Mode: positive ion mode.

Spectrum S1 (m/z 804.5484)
146.9817,100 <C2H5NaO4P+>
86.0964,47 <C5H12N+>
621.4846,40
804.5502,30 <C44H80NNaO8P+ precursor>
745.4772,26 <C41H71NaO8P+ loss of C3H9N>
184.0733,18
622.4880,14
81.0699,13 <C6H9+>
95.0855,11 <C7H11+>
67.0544,10 <C5H7+>
746.4806,10
599.5033,9
89.0597,5
109.1012,5 <C8H13+>
71.0730,4
465.2373,4
93.0699,4
59.0494,3
188.0082,3
123.1168,3
600.5065,3
79.0543,2
83.0855,2
133.0860,2
121.1011,2
107.0856,2
133.1010,2
263.2366,2
ID: A weak lead: PC 36:4, C44H80NO8P, [M+Na]+. Estimated probability 0.60. Observed at 8.8 min.

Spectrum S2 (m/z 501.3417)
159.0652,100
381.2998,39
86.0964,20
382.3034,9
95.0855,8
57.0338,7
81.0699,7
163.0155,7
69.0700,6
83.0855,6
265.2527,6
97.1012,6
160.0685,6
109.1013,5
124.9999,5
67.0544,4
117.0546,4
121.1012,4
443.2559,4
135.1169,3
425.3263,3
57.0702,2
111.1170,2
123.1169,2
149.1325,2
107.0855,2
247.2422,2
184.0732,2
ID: Small ions: 159.0652 C7H11O4+, 109.1013 C8H13+, 97.1012 C7H13+, 95.0855 C7H11+, 86.0964 C5H12N+, 83.0855 C6H11+, 81.0699 C6H9+, 69.0700 C5H9+, 57.0338 C3H5O+. No formula scored well. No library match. Observed at 8.8 min.

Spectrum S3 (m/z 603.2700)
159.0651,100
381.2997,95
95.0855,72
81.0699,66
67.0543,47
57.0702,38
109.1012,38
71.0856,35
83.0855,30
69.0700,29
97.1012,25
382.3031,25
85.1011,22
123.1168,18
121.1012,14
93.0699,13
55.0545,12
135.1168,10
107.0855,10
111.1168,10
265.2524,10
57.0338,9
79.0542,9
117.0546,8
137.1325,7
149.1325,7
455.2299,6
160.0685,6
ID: Small ions: 149.1325 C11H17+, 137.1325 C10H17+, 135.1168 C10H15+, 123.1168 C9H15+, 121.1012 C9H13+, 117.0546 C5H9O3+, 111.1168 C8H15+, 109.1012 C8H13+, 107.0855 C8H11+, 97.1012 C7H13+, 95.0855 C7H11+, 93.0699 C7H9+, 85.1011 C6H13+, 83.0855 C6H11+, 81.0699 C6H9+, 79.0542 C6H7+, 71.0856 C5H11+, 69.0700 C5H9+, 67.0543 C5H7+, 57.0702 C4H9+, 57.0338 C3H5O+, 55.0545 C4H7+. No formula scored well. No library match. Observed at 8.9 min.

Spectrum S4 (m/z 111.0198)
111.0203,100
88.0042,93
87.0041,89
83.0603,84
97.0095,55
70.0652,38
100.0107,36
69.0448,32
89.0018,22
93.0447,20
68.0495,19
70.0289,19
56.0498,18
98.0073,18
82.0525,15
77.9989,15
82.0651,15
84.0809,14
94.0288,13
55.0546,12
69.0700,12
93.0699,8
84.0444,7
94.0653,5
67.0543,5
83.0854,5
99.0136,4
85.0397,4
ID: No formula scored well. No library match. Observed at 8.9 min.

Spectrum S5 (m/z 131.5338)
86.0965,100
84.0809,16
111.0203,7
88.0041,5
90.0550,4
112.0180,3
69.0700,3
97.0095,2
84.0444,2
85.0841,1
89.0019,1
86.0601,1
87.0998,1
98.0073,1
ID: No formula scored well. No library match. Observed at 8.9 min.

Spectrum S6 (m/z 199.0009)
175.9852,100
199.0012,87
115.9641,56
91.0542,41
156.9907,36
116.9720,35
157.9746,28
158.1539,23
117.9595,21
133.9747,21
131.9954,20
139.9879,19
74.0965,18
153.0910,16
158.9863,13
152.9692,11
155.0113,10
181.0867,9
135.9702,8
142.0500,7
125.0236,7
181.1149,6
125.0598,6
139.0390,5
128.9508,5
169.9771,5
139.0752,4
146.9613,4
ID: Likely inorganic or metal-containing ion. A better scan would help confirm this. Estimated probability 0.78. Observed at 9.0 min.

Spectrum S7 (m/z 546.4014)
159.0652,100 <C7H11O4+>
89.0597,25
381.2995,20 <C23H41O4+>
382.3041,18
184.0735,16 <C9H12O4+•>
59.0495,16 <C3H7O+>
160.0693,15
104.1071,12
133.0860,9
103.0755,7 <C5H11O2+>
60.0811,7
487.2779,3
81.0699,3
262.2518,3
546.4072,2
57.0702,2
69.0701,2
87.0441,2
147.1021,2
317.0564,2
95.0854,2
129.0904,2
266.1871,2
73.0287,2
101.0598,2
266.8463,2
117.0549,2
130.0873,2
ID: Best ion formula, uncertain: C29H56NO8+. Estimated probability 0.59. Observed at 9.0 min.
Candidates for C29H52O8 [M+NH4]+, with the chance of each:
CCCCCCCCCCCCCCCCCC(CC(=O)OC(COC(C)=O)COC(C)=O)OC(C)=O (in silico) (0.08)
CCCCCCC(CCCCCCCCCCCCC(=O)OCC(COC(C)=O)OC(C)=O)OC(C)=O (in silico) (0.03)
CCCCCCCCCCCCCCCCCC(CC(=O)OCC(COC(C)=O)OC(C)=O)OC(C)=O (in silico) (0.03)
not listed (0.86)

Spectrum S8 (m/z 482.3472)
159.0652,100 <C7H11O4+>
381.2999,35 <C23H41O4+>
382.3034,8
57.0338,7 <C3H5O+>
95.0857,6 <C7H11+>
117.0546,5 <C5H9O3+>
81.0699,5 <C6H9+>
160.0689,5
265.2525,5 <C18H33O+>
109.1014,4 <C8H13+>
69.0700,4 <C5H9+>
421.2938,4
97.1013,4
83.0857,4
184.0730,3
104.1070,3
121.1012,3
135.1167,3
57.0702,2
247.2428,2
89.0597,2
339.1837,2
59.0495,2
380.2090,2
67.0543,2
107.0855,2
93.0699,2
61.0287,1
ID: Best ion formula, uncertain: C27H48NO6+. This ion alone may not settle the call. Estimated probability 0.83. Observed at 9.0 min.

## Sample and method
Species: Baboon
MS platform: Q Exactive
Study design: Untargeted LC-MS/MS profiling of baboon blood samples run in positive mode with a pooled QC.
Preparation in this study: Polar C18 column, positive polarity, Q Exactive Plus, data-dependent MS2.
Sample metadata: material: blood; method: Polar C18, positive polarity, Q Exactive Plus, ddMS2
Project: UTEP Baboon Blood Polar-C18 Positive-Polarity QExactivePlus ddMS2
